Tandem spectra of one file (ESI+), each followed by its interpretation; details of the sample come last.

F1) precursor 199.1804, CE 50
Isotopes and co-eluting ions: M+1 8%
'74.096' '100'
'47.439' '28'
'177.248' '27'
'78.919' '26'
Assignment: Likely formula C11H22N2O ([M+H]+, ion C11H23N2O+). A better scan would help confirm this. (p = 0.79). Observed at 1.2 min.
Peaks:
  74.096 C4H12N+
Structure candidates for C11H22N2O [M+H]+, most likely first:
  3-cyclohexyl-1,1-diethylurea, CCN(CC)C(=O)NC1CCCCC1, p=0.34
  something else, p=0.66

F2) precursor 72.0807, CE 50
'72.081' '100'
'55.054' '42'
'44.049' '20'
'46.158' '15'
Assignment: Likely formula C4H9N ([M+H]+, ion C4H10N+). (p = 0.88). Observed at 1.2 min.
Peaks:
  72.081 C4H10N+ precursor
  55.054 C4H7+ (loss of NH3)
  44.049 C2H6N+ (loss of C2H4)
Structure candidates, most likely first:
  Pyrrolidine, C1CCNC1 as [M+H]+, p=0.22
  1-aminobutan-2-ol, CCC(O)CN as [M+H-H2O]+, p=0.03
  something else, p=0.75

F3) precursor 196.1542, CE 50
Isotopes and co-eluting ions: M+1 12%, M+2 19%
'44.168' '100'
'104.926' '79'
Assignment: The ion is C8H22NO4+. A better scan would help confirm this. Much of the strong signal is not assigned to this ion. Observed at 1.2 min.

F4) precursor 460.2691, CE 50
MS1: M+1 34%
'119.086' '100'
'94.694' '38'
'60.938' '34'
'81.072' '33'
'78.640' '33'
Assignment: The ion is C26H38NO6+. A better scan would help confirm this. Much of the strong signal is not assigned to this ion. Observed at 1.2 min.

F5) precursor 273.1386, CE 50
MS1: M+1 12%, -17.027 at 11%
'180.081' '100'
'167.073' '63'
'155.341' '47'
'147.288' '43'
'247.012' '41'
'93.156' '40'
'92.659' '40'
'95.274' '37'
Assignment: The ion is C19H17N2+. A better scan would help confirm this. Much of the strong signal is not assigned to this ion. Observed at 1.2 min.

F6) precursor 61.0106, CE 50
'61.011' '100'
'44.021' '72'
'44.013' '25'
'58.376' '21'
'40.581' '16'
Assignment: Best ion formula, uncertain: C2H5S+. Another ion of the same compound would help confirm this. The spectrum may be mixed. Observed at 1.2 min.

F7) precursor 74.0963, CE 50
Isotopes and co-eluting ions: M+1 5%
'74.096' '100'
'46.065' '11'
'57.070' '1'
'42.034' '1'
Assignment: The ion is C4H12N+. Class: Organonitrogen compounds. May be an in-source fragment. (p = 1.00). Observed at 1.2 min.
Peaks:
  74.096 C4H12N+ precursor
  57.070 C4H9+ (loss of NH3)
  46.065 C2H8N+ (loss of C2H4)

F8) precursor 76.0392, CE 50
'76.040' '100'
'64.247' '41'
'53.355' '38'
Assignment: Best ion formula, uncertain: C2H6NO2+. A better scan would help confirm this. Observed at 1.2 min.

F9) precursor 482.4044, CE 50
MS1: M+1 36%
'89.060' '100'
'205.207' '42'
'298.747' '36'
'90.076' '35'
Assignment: Best ion formula, uncertain: C25H56NO7+. A better scan would help confirm this. Observed at 1.3 min.

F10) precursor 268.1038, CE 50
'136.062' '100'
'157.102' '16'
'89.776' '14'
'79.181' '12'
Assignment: The ion is C10H14N5O4+. A better scan would help confirm this. (p = 0.92). Observed at 1.3 min.
Peaks:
  136.062 C5H6N5+
Structure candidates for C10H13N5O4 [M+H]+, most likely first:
  2-(hydroxymethyl)-5-(2-imino-1H-purin-9-yl)oxolane-3,4-diol, N=c1nc2c(c[nH]1)ncn2C1OC(CO)C(O)C1O, p=0.12
  Adenosine, Nc1ncnc2c1ncn2C1OC(CO)C(O)C1O, p=0.05
  2-(6-aminopurin-9-yl)oxane-3,4,5-triol, Nc1ncnc2c1ncn2C1OCC(O)C(O)C1O, p=0.04
  something else, p=0.79

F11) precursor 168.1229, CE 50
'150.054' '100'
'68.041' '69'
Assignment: Best ion formula, uncertain: C6H18NO4+. A better scan would help confirm this. Much of the strong signal is not assigned to this ion. The spectrum may be mixed. Observed at 1.3 min.

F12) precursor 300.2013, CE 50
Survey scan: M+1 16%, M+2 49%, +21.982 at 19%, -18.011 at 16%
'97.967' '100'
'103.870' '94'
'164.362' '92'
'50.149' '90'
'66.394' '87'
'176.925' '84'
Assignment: Best ion formula, uncertain: C12H30NO7+. A better scan would help confirm this. Much of the strong signal is not assigned to this ion. Observed at 1.3 min.

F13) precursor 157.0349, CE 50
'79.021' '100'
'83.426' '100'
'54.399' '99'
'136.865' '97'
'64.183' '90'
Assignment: Best ion formula, uncertain: C4H13O2S2+. Another ion of the same compound would help confirm this. Much of the strong signal is not assigned to this ion. Observed at 1.3 min.

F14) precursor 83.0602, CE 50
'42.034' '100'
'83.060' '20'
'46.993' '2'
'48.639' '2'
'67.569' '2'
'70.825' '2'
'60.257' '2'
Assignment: The ion is C4H7N2+. A better scan would help confirm this. (p = 0.97). Observed at 1.3 min.
Peaks:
  83.060 C4H7N2+ precursor
  42.034 C2H4N+ (loss of C2H3N)

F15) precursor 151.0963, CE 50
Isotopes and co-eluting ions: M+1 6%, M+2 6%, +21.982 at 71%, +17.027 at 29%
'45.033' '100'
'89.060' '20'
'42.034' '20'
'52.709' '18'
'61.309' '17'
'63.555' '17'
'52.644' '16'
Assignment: Tentatively Triethylene glycol, OCCOCCOCCO (C6H14O4, [M+H]+). (p = 0.55). Observed at 1.3 min.
Peaks:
  89.060 C4H9O2+ (loss of C2H6O2)
  45.033 C2H5O+
Structure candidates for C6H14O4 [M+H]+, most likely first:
  Triethylene glycol, OCCOCCOCCO, p=0.55
  something else, p=0.45

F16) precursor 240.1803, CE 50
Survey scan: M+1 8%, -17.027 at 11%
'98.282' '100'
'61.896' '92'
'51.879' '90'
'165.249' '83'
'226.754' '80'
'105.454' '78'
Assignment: The ion is C10H26NO5+. A better scan would help confirm this. Much of the strong signal is not assigned to this ion. Observed at 1.3 min.

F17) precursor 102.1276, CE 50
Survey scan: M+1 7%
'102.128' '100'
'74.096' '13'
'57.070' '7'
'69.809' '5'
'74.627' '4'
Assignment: Likely formula C6H15N ([M+H]+, ion C6H16N+). Class: Organonitrogen compounds. A better scan would help confirm this. (p = 0.88). Observed at 1.3 min.
Peaks:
  102.128 C6H16N+ precursor
  74.096 C4H12N+ (loss of C2H4)
  57.070 C4H9+ (loss of C2H7N)
Structure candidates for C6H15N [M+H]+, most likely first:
  Triethylamine, CCN(CC)CC, p=0.44
  hexylamine, CCCCCCN, p=0.06
  1,3-Dimethylbutylamine, CC(C)CC(C)N, p=0.03
  something else, p=0.47

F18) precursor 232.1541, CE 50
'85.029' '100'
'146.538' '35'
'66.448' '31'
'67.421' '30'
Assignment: The ion is C11H22NO4+. A better scan would help confirm this. (p = 0.98). Observed at 1.3 min.
Peaks:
  85.029 C4H5O2+

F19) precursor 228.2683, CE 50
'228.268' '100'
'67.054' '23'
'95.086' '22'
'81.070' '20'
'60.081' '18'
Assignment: The ion is C15H34N+. The spectrum may be mixed. Observed at 1.3 min.

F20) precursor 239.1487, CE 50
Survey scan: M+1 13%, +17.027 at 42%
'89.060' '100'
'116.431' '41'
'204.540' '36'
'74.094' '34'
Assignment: The ion is C10H23O6+. A better scan would help confirm this. Much of the strong signal is not assigned to this ion. Observed at 1.3 min.

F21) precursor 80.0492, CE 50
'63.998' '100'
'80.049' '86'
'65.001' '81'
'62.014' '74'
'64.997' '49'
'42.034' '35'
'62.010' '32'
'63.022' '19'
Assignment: Best ion formula, uncertain: C5H6N+. May be an in-source fragment. The spectrum may be mixed. Observed at 1.3 min.

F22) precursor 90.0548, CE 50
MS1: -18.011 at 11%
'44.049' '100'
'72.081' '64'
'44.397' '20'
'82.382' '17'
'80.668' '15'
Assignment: Likely formula C3H7NO2 ([M+H]+, ion C3H8NO2+). Observed at 1.3 min.

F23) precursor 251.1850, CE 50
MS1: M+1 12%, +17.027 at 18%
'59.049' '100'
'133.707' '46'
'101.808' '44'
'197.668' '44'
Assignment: The ion is C12H27O5+. A better scan would help confirm this. Much of the strong signal is not assigned to this ion. Observed at 1.3 min.

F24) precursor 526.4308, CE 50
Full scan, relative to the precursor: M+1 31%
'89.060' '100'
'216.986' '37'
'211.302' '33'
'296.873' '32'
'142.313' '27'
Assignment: Best ion formula, uncertain: C27H60NO8+. A better scan would help confirm this. Observed at 1.3 min.

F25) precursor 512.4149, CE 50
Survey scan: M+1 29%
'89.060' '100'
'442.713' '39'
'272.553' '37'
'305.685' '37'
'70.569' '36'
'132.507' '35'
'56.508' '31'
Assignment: Best ion formula, uncertain: C26H58NO8+. Much of the strong signal is not assigned to this ion. Observed at 1.3 min.

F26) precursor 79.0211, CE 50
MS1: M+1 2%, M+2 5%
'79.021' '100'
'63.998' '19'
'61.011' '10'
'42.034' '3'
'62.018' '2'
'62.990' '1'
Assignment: [M+H]+ of C2H6OS, probably Dimethyl sulfoxide, C[S+](C)[O-]. (p = 0.89). Observed at 1.3 min.
Peaks:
  79.021 C2H7OS+ precursor
  62.990 CH3OS+ (loss of CH4)
  61.011 C2H5S+ (loss of H2O)
Structure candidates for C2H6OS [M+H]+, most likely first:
  Dimethyl sulfoxide, C[S+](C)[O-], p=0.89
  something else, p=0.11

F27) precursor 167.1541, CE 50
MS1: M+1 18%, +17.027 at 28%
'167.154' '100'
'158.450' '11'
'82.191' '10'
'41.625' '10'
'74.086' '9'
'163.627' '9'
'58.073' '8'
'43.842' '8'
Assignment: Best ion formula, uncertain: C10H19N2+. A better scan would help confirm this. Observed at 1.3 min.

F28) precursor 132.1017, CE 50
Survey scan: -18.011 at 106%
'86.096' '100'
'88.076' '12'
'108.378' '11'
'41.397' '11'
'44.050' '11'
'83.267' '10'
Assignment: Likely formula C6H13NO2 ([M+H]+, ion C6H14NO2+). Class: Carboxylic acids and derivatives. (p = 0.95). Observed at 1.3 min.
Peaks:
  88.076 C4H10NO+ (loss of C2H4O)
  86.096 C5H12N+ (loss of CH2O2)
  44.050 C2H6N+ (loss of C4H8O2)
Structure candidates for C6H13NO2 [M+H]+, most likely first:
  Leucine, CC(C)CC(N)C(=O)O, p=0.34
  Isoleucine, CCC(C)C(N)C(=O)O, p=0.04
  something else, p=0.62

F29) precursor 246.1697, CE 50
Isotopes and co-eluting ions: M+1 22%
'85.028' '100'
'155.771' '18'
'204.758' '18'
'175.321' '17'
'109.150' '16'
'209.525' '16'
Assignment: The ion is C12H24NO4+. (p = 0.99). Observed at 1.3 min.
Peaks:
  85.028 C4H5O2+

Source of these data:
Source: Homo sapiens (uninfected)
Instrument: Thermo Orbitrap Exploris 240
Material: red blood cells
Time: 12 h
Health: uninfected
Dose: 41 µM
Sample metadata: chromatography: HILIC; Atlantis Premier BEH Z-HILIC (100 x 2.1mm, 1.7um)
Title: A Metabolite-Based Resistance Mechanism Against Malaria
